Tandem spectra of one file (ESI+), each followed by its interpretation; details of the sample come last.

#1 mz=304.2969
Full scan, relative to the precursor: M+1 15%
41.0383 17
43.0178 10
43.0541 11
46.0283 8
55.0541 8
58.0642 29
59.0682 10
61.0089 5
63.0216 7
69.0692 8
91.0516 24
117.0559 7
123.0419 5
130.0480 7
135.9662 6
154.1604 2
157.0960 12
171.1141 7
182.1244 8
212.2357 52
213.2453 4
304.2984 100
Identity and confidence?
Tentatively Benzododecinium, CCCCCCCCCCCC[N+](C)(C)Cc1ccccc1 or a related isomer (C21H38N, [M]+). Class: Benzene and substituted derivatives. Estimated probability 0.61. Retention 697 s. Collision energy 20.
Structure candidates for C21H38N [M]+, most likely first: 0.61 Benzododecinium, CCCCCCCCCCCC[N+](C)(C)Cc1ccccc1; 0.03 benzyl-dimethyl-(2-methylundecyl)azanium, CCCCCCCCCC(C)C[N+](C)(C)Cc1ccccc1; 0.36 other
Fragment ions: m/z 304.2984 precursor; m/z 212.2357 C14H30N+ loss of C7H8; m/z 69.0692 C5H9+; m/z 63.0216 C5H3+; m/z 58.0642 C3H8N+; m/z 55.0541 C4H7+; m/z 43.0541 C3H7+; m/z 41.0383 C3H5+

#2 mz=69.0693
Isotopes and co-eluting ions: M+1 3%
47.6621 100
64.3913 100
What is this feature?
Best ion formula, uncertain: C5H9+. Possibly formed in the source. Much of the strong signal is not assigned to this ion. Retention 703 s. Collision energy 20.

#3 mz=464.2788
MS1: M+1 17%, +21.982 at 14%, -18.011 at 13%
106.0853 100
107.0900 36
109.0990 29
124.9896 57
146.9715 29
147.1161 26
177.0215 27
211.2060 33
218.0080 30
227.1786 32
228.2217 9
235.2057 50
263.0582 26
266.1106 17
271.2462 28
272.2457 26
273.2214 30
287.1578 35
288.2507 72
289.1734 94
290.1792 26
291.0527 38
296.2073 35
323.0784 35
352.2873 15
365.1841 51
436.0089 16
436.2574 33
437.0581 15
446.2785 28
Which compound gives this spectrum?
Small ions: 147.1161 C11H15+, 106.0853 C4H12NO2+. Retention 704 s. Collision energy 20.

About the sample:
Species: Homo sapiens
Mass spectrometer: Bruker TIMS tof MS
Extract: FASP residue (concentrate)
Material: urine
Sample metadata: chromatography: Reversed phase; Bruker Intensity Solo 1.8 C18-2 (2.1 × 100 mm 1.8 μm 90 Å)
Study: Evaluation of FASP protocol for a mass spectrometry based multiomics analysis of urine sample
